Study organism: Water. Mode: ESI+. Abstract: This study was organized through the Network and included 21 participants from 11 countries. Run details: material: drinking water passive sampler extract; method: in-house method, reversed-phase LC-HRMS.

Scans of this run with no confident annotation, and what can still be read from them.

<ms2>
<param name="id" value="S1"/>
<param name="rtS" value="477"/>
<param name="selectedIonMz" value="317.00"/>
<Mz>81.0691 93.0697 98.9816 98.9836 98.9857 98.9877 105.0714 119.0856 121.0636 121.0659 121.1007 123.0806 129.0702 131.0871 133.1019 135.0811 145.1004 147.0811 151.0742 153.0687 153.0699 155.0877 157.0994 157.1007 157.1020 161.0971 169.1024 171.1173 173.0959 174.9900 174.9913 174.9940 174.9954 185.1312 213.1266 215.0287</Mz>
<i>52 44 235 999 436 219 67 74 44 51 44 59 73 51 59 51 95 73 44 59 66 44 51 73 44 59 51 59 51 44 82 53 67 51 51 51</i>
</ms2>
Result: No formula scored well. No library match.

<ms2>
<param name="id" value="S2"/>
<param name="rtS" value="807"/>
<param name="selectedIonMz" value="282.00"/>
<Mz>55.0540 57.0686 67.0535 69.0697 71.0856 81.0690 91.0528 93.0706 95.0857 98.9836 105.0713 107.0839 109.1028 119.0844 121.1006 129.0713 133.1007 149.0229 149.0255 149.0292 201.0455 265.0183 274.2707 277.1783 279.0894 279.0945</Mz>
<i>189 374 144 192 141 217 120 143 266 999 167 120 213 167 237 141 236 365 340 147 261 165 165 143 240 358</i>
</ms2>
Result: Fragments with one fitting formula: 71.0856 C5H11+, 69.0697 C5H9+, 55.0540 C4H7+. No formula scored well. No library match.

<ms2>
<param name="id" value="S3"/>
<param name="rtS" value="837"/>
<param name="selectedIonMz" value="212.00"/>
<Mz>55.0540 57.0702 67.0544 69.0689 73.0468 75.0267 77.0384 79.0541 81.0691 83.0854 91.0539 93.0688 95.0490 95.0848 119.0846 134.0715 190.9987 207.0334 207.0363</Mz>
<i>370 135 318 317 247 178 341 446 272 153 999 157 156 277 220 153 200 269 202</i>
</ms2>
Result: Fragments with one fitting formula: 77.0384 C6H5+. No formula scored well. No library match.

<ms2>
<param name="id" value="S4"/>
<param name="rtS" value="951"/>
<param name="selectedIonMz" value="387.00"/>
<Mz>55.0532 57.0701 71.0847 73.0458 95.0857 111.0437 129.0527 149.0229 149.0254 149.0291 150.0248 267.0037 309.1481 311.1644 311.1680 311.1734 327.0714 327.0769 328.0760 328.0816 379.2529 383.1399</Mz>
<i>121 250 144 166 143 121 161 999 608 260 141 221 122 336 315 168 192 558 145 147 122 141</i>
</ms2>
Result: Fragments with one fitting formula: 111.0437 C6H7O2+, 95.0857 C7H11+, 57.0701 C4H9+. No formula scored well. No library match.

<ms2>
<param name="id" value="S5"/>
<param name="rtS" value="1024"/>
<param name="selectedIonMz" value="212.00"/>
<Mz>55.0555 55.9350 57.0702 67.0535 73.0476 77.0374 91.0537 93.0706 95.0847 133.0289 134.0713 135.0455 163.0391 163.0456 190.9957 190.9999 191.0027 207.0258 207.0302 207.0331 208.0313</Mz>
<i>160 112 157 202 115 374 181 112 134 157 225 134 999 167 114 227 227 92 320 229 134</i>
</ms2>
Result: No formula scored well. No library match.

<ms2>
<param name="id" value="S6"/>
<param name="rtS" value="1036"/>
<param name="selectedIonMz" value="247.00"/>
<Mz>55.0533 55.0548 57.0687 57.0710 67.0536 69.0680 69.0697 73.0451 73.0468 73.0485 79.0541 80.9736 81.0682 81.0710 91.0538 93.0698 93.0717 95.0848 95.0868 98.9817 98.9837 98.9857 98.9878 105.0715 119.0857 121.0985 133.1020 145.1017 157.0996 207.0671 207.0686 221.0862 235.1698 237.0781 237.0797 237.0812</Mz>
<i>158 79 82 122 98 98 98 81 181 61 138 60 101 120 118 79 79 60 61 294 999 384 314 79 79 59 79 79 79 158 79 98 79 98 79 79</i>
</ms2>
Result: Fragments with one fitting formula: 91.0538 C7H7+, 79.0541 C6H7+. No formula scored well. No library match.

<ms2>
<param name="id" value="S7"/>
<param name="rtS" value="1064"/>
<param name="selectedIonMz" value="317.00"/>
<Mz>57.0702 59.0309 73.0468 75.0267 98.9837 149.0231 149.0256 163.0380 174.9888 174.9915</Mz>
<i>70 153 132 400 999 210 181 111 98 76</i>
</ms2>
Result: Fragments with one fitting formula: 57.0702 C4H9+. No formula scored well. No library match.

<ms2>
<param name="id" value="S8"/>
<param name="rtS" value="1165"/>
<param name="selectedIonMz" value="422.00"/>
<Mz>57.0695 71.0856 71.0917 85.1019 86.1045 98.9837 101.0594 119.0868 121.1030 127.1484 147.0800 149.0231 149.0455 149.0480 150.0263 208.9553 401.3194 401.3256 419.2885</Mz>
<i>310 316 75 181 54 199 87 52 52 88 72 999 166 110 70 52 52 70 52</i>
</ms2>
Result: Fragments with one fitting formula: 149.0455 C6H5N4O+, 127.1484 C9H19+, 101.0594 C5H9O2+, 71.0856 C5H11+, 57.0695 C4H9+. No formula scored well. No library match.

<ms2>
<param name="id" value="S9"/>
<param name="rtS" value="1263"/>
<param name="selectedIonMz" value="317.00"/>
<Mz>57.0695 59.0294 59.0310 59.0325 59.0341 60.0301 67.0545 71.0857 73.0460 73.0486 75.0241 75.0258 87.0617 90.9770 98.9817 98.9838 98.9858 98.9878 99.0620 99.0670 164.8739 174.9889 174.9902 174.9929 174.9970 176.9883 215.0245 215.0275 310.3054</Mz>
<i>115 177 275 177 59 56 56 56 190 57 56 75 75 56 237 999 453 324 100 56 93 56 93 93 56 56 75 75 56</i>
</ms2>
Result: Fragments with one fitting formula: 99.0670 C3H7N4+, 71.0857 C5H11+, 67.0545 C5H7+, 57.0695 C4H9+. No formula scored well. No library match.
